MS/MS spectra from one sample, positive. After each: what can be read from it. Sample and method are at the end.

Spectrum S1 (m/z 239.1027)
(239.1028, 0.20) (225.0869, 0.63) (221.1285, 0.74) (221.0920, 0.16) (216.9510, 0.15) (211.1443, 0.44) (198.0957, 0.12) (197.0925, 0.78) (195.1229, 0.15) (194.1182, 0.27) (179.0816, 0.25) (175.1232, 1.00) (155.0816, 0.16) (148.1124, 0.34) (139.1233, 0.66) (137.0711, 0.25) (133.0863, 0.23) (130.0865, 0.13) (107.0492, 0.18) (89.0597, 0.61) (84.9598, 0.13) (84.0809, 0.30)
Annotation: C11H15N2O4+; most likely C11H14N2O4 as [M+H]+. No structure assigned. It comes off at 2.3 min.
Fragment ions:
m/z 84.0809 C5H10N+ (loss of C6H5NO4)
m/z 89.0597 C4H9O2+ (loss of C7H6N2O2)
m/z 107.0492 C7H7O+ (loss of C4H8N2O3)
m/z 130.0865 C6H12NO2+ (loss of C5H3NO2)
m/z 137.0711 C7H9N2O+ (loss of C4H6O3)
m/z 139.1233 C8H15N2+ (loss of C3O4)
m/z 148.1124 C10H14N+ (loss of CHNO4)
m/z 155.0816 C7H11N2O2+ (loss of C4H4O2)
m/z 179.0816 C9H11N2O2+ (loss of C2H4O2)
m/z 197.0925 C9H13N2O3+ (loss of C2H2O)
m/z 221.0920 C11H13N2O3+ (loss of H2O)
m/z 225.0869 C10H13N2O4+ (loss of CH2)
m/z 239.1028 C11H15N2O4+ (precursor)

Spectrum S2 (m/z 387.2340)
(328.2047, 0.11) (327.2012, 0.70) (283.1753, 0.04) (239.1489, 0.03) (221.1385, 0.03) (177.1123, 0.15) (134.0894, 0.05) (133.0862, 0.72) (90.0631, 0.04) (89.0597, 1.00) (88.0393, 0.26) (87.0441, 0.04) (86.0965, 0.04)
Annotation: C15H35N2O9+; most likely C15H31NO9 as [M+NH4]+. No structure assigned. It comes off at 2.4 min.
Fragment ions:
m/z 87.0441 C4H7O2+
m/z 88.0393 C3H6NO2+
m/z 89.0597 C4H9O2+
m/z 133.0862 C6H13O3+
m/z 177.1123 C8H17O4+
m/z 327.2012 C14H31O8+ (loss of CH4N2O)
Chance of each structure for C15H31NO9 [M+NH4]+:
NC(=O)OCCOCCOCCOCCOCCOCCOCCO (in silico), p=0.20
none of these, p=0.80

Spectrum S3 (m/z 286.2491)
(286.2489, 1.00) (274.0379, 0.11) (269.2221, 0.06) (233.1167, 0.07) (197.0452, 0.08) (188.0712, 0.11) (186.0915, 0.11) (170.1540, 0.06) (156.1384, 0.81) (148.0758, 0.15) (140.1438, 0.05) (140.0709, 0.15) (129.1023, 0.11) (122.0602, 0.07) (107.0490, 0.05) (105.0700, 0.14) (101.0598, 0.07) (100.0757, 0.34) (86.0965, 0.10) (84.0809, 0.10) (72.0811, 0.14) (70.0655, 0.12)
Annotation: C15H32N3O2+; most likely C15H31N3O2 as [M+H]+. No structure assigned. It comes off at 2.4 min.
Fragment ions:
m/z 70.0655 C4H8N+
m/z 72.0811 C4H10N+
m/z 84.0809 C5H10N+
m/z 86.0965 C5H12N+
m/z 100.0757 C5H10NO+ (loss of C10H22N2O)
m/z 101.0598 C5H9O2+ (loss of C10H23N3)
m/z 105.0700 C8H9+ (loss of C7H23N3O2)
m/z 107.0490 C7H7O+ (loss of C8H25N3O)
m/z 122.0602 C7H8NO+ (loss of C8H24N2O)
m/z 129.1023 C6H13N2O+ (loss of C9H19NO)
m/z 140.0709 C7H10NO2+ (loss of C8H22N2)
m/z 140.1438 C9H18N+ (loss of C6H14N2O2)
m/z 148.0758 C9H10NO+ (loss of C6H22N2O)
m/z 156.1384 C9H18NO+ (loss of C6H14N2O)
m/z 170.1540 C10H20NO+ (loss of C5H12N2O)
m/z 269.2221 C15H29N2O2+ (loss of NH3)
m/z 286.2489 C15H32N3O2+ (precursor)

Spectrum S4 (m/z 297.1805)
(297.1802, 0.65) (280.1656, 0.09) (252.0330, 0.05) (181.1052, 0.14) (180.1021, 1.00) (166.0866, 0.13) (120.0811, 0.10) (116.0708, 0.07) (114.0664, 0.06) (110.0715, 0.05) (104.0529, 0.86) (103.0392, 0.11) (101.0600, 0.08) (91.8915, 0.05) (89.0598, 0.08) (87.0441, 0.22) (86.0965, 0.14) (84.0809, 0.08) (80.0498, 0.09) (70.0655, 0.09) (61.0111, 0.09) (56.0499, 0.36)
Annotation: Ion formula probably C15H25N2O4+. It comes off at 2.4 min.
Fragment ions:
m/z 56.0499 C3H6N+
m/z 70.0655 C4H8N+
m/z 80.0498 C5H6N+
m/z 84.0809 C5H10N+
m/z 86.0965 C5H12N+
m/z 87.0441 C4H7O2+
m/z 101.0600 C5H9O2+ (loss of C10H16N2O2)
m/z 103.0392 C4H7O3+ (loss of C11H18N2O)
m/z 116.0708 C5H10NO2+ (loss of C10H15NO2)
m/z 120.0811 C8H10N+ (loss of C7H15NO4)
m/z 166.0866 C9H12NO2+ (loss of C6H13NO2)
m/z 180.1021 C10H14NO2+ (loss of C5H11NO2)
m/z 297.1802 C15H25N2O4+ (precursor)

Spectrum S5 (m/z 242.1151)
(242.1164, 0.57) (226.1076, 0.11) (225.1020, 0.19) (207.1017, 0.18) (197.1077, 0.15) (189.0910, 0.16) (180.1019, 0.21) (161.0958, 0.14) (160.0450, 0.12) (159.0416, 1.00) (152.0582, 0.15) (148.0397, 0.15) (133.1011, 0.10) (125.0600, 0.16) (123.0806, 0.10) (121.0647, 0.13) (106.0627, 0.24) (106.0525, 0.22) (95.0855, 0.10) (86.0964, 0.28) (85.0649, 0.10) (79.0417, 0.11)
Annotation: Low-mass fragments fit 133.1011 C10H13+, 125.0600 C7H9O2+, 123.0806 C8H11O+, 121.0647 C8H9O+, 95.0855 C7H11+, 86.0964 C5H12N+, 85.0649 C5H9O+. Commonly read as 86.0964 (leucine or isoleucine immonium), though other structures fit. Tentative formulas, best first: C8H21NO5P+ (58% of fragment height). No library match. It comes off at 2.4 min.

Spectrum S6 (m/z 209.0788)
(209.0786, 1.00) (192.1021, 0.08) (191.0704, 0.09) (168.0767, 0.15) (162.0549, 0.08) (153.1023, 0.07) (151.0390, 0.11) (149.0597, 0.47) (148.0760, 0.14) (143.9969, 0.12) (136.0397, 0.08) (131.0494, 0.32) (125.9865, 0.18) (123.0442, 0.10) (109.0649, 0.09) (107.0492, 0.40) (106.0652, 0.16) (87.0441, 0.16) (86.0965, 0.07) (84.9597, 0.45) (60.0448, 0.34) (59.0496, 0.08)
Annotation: Low-mass fragments fit 168.0767 C7H10N3O2+, 109.0649 C7H9O+, 106.0652 C7H8N+, 87.0441 C4H7O2+, 60.0448 C2H6NO+, 59.0496 C3H7O+. No formula scored well. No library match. It comes off at 2.5 min.

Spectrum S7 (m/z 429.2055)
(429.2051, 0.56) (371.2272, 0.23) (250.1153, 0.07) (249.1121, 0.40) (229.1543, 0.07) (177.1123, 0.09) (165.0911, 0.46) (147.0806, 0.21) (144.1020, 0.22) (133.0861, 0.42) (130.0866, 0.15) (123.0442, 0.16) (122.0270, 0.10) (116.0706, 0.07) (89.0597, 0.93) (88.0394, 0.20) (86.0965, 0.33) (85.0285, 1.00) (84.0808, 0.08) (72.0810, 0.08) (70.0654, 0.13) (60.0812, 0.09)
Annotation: Tentative formulas, best first: C20H33N2O6S+ (95% of fragment height). Assuming C20H33N2O6S+: fragments: 249.1121 C14H17O4+, 229.1543 C11H21N2O3+, 177.1123 C8H17O4+, 165.0911 C10H13O2+, 147.0806 C10H11O+, 144.1020 C7H14NO2+, 133.0861 C6H13O3+, 130.0866 C6H12NO2+, 123.0442 C7H7O2+, 122.0270 C3H8NO2S+, 116.0706 C5H10NO2+, 89.0597 C4H9O2+, 88.0394 C3H6NO2+, 86.0965 C5H12N+, 85.0285 C4H5O2+, 84.0808 C5H10N+, 72.0810 C4H10N+, 70.0654 C4H8N+, 60.0812 C3H10N+. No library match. It comes off at 2.5 min.

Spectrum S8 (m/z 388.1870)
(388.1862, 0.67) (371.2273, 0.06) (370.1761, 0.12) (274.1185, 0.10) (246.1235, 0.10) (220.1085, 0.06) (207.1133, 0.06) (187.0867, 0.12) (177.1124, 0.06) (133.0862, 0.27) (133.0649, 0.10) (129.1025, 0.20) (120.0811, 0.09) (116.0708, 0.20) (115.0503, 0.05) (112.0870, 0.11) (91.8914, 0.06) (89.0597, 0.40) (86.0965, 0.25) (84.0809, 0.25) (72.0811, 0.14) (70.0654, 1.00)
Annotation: Mass differences fit H2O to 370.1761. Tentative formulas, best first: C20H26N3O5+ (94% of fragment height). The first would be C20H25N3O5 as [M+H]+. Assuming C20H26N3O5+: peaks explained: 370.1761 C20H24N3O4+, 274.1185 C14H16N3O3+, 246.1235 C13H16N3O2+, 220.1085 C11H14N3O2+, 207.1133 C11H15N2O2+, 187.0867 C11H11N2O+, 133.0649 C9H9O+, 129.1025 C6H13N2O+, 120.0811 C8H10N+, 116.0708 C5H10NO2+, 115.0503 C4H7N2O2+, 112.0870 C5H10N3+, 86.0965 C5H12N+, 84.0809 C5H10N+, 72.0811 C4H10N+, 70.0654 C4H8N+. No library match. It comes off at 2.5 min.

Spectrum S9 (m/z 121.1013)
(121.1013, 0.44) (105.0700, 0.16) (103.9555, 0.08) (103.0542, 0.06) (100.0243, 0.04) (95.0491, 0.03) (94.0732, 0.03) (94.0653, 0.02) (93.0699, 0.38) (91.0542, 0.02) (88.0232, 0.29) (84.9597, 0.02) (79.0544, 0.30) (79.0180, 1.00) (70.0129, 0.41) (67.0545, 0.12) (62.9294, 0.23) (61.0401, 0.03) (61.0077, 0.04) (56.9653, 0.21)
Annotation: Composition C9H13+; not identified further. A better scan would help confirm this. Some main peaks are unassigned, so the spectrum may be mixed. It comes off at 2.6 min.

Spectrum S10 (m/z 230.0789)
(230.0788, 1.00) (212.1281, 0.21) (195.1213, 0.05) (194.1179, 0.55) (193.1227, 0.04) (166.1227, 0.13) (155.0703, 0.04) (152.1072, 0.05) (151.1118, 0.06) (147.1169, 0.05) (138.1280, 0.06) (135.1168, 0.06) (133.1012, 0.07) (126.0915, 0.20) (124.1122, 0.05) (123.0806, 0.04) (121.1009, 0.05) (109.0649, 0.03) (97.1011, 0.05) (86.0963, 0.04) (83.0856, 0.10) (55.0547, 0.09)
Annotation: Ion formula probably C11H13NNaO3+. This ion alone may not settle the call. It comes off at 2.7 min.

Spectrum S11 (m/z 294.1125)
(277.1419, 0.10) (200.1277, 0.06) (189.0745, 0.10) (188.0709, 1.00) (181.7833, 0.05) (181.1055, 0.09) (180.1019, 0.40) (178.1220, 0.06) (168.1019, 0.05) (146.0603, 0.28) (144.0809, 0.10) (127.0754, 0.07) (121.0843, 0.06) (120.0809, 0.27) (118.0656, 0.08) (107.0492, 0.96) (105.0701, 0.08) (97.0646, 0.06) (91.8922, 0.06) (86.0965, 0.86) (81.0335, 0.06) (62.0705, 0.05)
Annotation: C18H16NO3+; most likely C18H15NO3 as [M+H]+. No structure assigned. It comes off at 3.0 min.
Fragment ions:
m/z 81.0335 C5H5O+
m/z 97.0646 C6H9O+ (loss of C12H7NO2)
m/z 105.0701 C8H9+ (loss of C10H7NO3)
m/z 107.0492 C7H7O+ (loss of C11H9NO2)
m/z 118.0656 C8H8N+ (loss of C10H8O3)
m/z 120.0809 C8H10N+ (loss of C10H6O3)
m/z 144.0809 C10H10N+ (loss of C8H6O3)
m/z 146.0603 C9H8NO+ (loss of C9H8O2)
m/z 188.0709 C11H10NO2+ (loss of C7H6O)

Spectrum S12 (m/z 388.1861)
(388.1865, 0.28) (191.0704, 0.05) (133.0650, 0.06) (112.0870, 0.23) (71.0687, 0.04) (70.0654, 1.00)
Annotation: Low-mass fragments fit 112.0870 C5H10N3+, 70.0654 C4H8N+. Commonly read as 70.0654 (proline immonium), though other structures fit. Tentative formulas, best first: C20H26N3O5+ (87% of fragment height). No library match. It comes off at 3.1 min.

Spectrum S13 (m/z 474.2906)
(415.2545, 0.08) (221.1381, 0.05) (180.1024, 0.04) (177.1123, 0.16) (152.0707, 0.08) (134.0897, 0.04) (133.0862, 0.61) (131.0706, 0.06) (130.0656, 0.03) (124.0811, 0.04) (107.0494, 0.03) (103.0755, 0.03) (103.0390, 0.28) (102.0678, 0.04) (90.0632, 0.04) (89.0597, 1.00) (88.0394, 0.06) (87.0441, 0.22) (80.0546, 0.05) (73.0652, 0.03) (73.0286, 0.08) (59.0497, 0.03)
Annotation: C20H44NO11+; most likely C20H40O11 as [M+NH4]+. No structure assigned. It comes off at 3.1 min.
Fragment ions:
m/z 73.0286 C3H5O2+
m/z 87.0441 C4H7O2+
m/z 89.0597 C4H9O2+
m/z 103.0390 C4H7O3+
m/z 131.0706 C6H11O3+
m/z 133.0862 C6H13O3+
m/z 152.0707 C8H10NO2+
m/z 177.1123 C8H17O4+
m/z 221.1381 C10H21O5+
m/z 415.2545 C18H39O10+ (loss of C2H5NO)

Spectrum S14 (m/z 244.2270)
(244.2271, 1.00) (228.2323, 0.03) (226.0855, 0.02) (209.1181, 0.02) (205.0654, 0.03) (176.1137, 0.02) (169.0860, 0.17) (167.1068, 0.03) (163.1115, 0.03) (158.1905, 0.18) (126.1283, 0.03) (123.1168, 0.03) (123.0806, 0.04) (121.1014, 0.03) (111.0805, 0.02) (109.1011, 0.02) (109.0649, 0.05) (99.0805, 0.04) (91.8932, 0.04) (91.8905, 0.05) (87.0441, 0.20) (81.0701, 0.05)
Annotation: C14H30NO2+; most likely C14H29NO2 as [M+H]+. No structure assigned. It comes off at 3.4 min.
Fragment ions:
m/z 81.0701 C6H9+ (loss of C8H21NO2)
m/z 87.0441 C4H7O2+ (loss of C10H23N)
m/z 99.0805 C6H11O+ (loss of C8H19NO)
m/z 109.0649 C7H9O+ (loss of C7H21NO)
m/z 109.1011 C8H13+ (loss of C6H17NO2)
m/z 111.0805 C7H11O+ (loss of C7H19NO)
m/z 121.1014 C9H13+ (loss of C5H17NO2)
m/z 123.0806 C8H11O+ (loss of C6H19NO)
m/z 123.1168 C9H15+ (loss of C5H15NO2)
m/z 126.1283 C8H16N+ (loss of C6H14O2)
m/z 158.1905 C10H24N+ (loss of C4H6O2)
m/z 244.2271 C14H30NO2+ (precursor)

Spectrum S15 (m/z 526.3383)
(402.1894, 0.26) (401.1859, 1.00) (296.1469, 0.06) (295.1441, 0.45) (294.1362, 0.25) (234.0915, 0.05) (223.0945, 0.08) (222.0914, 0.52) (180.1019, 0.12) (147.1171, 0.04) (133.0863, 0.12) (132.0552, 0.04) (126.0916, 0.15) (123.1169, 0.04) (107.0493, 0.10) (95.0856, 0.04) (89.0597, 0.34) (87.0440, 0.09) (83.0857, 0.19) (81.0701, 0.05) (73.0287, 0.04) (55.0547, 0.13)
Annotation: Low-mass fragments fit 133.0863 C6H13O3+, 126.0916 C7H12NO+, 107.0493 C7H7O+, 89.0597 C4H9O2+, 87.0440 C4H7O2+, 83.0857 C6H11+, 81.0701 C6H9+, 55.0547 C4H7+. Commonly read as 89.0597 (polyethylene glycol unit), though other structures fit. No formula scored well. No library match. It comes off at 3.5 min.

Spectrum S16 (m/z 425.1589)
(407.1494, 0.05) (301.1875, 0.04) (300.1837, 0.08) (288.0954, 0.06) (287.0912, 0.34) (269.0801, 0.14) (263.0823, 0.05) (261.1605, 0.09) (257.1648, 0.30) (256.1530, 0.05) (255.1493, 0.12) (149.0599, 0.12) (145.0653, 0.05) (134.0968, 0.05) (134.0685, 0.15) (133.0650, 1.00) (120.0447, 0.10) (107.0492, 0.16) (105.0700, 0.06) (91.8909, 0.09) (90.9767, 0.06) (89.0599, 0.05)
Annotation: Ion formula probably C24H25O7+. It comes off at 3.6 min.
Fragment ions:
m/z 105.0700 C8H9+
m/z 107.0492 C7H7O+
m/z 133.0650 C9H9O+
m/z 145.0653 C10H9O+
m/z 149.0599 C9H9O2+
m/z 269.0801 C16H13O4+ (loss of C8H12O3)
m/z 287.0912 C16H15O5+ (loss of C8H10O2)
m/z 407.1494 C24H23O6+ (loss of H2O)

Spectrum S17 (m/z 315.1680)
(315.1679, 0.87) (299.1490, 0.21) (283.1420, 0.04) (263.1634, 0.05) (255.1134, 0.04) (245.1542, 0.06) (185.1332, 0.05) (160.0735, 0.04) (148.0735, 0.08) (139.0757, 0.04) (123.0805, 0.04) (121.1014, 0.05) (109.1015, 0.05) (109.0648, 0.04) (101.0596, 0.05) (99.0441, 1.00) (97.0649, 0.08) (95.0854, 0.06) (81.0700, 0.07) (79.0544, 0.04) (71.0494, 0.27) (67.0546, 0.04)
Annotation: Low-mass fragments fit 121.1014 C9H13+, 109.1015 C8H13+, 101.0596 C5H9O2+, 99.0441 C5H7O2+, 97.0649 C6H9O+, 95.0854 C7H11+, 81.0700 C6H9+, 71.0494 C4H7O+. No formula scored well. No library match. It comes off at 3.6 min.

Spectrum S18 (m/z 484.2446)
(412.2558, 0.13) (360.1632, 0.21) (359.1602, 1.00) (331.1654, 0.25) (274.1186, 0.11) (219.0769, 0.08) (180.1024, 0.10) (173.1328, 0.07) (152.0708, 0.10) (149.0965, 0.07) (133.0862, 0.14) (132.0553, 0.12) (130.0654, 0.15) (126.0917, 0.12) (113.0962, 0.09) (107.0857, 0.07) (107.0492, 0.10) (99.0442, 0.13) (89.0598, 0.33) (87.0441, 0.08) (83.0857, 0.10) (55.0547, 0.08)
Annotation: Ion formula probably C26H34N3O6+. It comes off at 3.6 min.
Fragment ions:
m/z 55.0547 C4H7+
m/z 83.0857 C6H11+
m/z 87.0441 C4H7O2+
m/z 99.0442 C5H7O2+
m/z 107.0492 C7H7O+
m/z 107.0857 C8H11+
m/z 113.0962 C7H13O+
m/z 126.0917 C7H12NO+
m/z 130.0654 C9H8N+
m/z 132.0553 C7H6N3+
m/z 149.0965 C10H13O+
m/z 152.0708 C8H10NO2+
m/z 173.1328 C13H17+
m/z 180.1024 C10H14NO2+
m/z 219.0769 C11H11N2O3+
m/z 274.1186 C14H16N3O3+
m/z 331.1654 C18H23N2O4+ (loss of C8H11NO2)
m/z 359.1602 C19H23N2O5+ (loss of C7H11NO)

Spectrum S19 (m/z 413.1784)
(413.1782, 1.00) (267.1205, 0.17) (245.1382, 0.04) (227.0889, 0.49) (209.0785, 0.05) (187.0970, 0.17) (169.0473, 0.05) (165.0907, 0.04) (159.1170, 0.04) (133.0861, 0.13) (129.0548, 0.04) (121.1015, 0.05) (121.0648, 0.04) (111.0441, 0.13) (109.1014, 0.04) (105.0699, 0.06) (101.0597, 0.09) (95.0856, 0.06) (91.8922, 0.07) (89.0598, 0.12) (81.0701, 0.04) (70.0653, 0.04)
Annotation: Mass differences fit C6H10O4 to 267.1205. Low-mass fragments fit 159.1170 C12H15+, 133.0861 C6H13O3+, 129.0548 C6H9O3+, 121.1015 C9H13+, 121.0648 C8H9O+, 111.0441 C6H7O2+, 109.1014 C8H13+, 105.0699 C8H9+, 101.0597 C5H9O2+, 95.0856 C7H11+, 89.0598 C4H9O2+, 81.0701 C6H9+, 70.0653 C4H8N+. Commonly read as 133.0861 (polyethylene glycol unit), 89.0598 (polyethylene glycol unit), though other structures fit. Tentative formulas, best first: C18H30NaO9+ (92% of fragment height). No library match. It comes off at 3.6 min.

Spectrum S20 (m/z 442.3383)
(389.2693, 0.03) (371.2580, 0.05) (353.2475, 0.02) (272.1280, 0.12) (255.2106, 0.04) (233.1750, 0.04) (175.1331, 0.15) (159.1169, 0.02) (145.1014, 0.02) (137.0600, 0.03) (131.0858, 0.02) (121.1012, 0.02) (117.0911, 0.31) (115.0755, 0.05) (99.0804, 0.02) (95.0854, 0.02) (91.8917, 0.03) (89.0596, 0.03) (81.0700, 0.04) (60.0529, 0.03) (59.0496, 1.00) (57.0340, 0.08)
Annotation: [M+NH4]+ of C21H44O8, probably PPG (7), CC(O)COC(C)COC(C)COC(C)COC(C)COC(C)COC(C)CO. Class: Organooxygen compounds. It comes off at 3.7 min.
Fragment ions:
m/z 57.0340 C3H5O+
m/z 59.0496 C3H7O+
m/z 115.0755 C6H11O2+
m/z 117.0911 C6H13O2+
m/z 175.1331 C9H19O3+
Chance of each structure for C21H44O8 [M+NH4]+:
PPG (7), CC(O)COC(C)COC(C)COC(C)COC(C)COC(C)COC(C)CO, p=0.82
CC(O)COCC(C)OCC(C)OCC(C)OCC(C)OCC(C)OCC(C)O, p=0.03
none of these, p=0.15

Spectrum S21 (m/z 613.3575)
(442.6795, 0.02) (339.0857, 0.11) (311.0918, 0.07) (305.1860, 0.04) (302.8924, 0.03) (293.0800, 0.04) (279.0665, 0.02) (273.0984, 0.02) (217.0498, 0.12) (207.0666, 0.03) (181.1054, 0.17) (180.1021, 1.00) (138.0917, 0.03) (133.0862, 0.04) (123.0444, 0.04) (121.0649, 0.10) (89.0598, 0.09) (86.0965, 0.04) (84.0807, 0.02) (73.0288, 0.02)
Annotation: Low-mass fragments fit 121.0649 C8H9O+, 89.0598 C4H9O2+. No formula scored well. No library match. It comes off at 3.7 min.

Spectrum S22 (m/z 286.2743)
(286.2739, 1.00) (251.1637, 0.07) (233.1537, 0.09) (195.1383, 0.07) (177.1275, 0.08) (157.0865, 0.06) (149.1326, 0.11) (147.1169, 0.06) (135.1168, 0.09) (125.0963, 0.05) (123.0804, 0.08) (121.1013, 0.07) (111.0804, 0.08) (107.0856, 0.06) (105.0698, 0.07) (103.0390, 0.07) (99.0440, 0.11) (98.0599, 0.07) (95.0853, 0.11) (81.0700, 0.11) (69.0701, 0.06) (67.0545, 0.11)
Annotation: Ion formula probably C17H36NO2+. It comes off at 3.7 min.
Fragment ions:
m/z 67.0545 C5H7+
m/z 69.0701 C5H9+
m/z 81.0700 C6H9+
m/z 95.0853 C7H11+ (loss of C10H25NO2)
m/z 98.0599 C5H8NO+ (loss of C12H28O)
m/z 99.0440 C5H7O2+ (loss of C12H29N)
m/z 105.0698 C8H9+ (loss of C9H27NO2)
m/z 107.0856 C8H11+ (loss of C9H25NO2)
m/z 111.0804 C7H11O+ (loss of C10H25NO)
m/z 121.1013 C9H13+ (loss of C8H23NO2)
m/z 123.0804 C8H11O+ (loss of C9H25NO)
m/z 125.0963 C8H13O+ (loss of C9H23NO)
m/z 135.1168 C10H15+ (loss of C7H21NO2)
m/z 147.1169 C11H15+ (loss of C6H21NO2)
m/z 149.1326 C11H17+ (loss of C6H19NO2)
m/z 286.2739 C17H36NO2+ (precursor)

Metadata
Source: Homo sapiens
MS platform: Q Exactive
Preparation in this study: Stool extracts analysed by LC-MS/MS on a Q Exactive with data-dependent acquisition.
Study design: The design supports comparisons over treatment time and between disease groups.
Clinical group: inflammatory bowel disease
Time: week 6
Material: feces
Project: Untargeted Metabolomics Samples UCSD
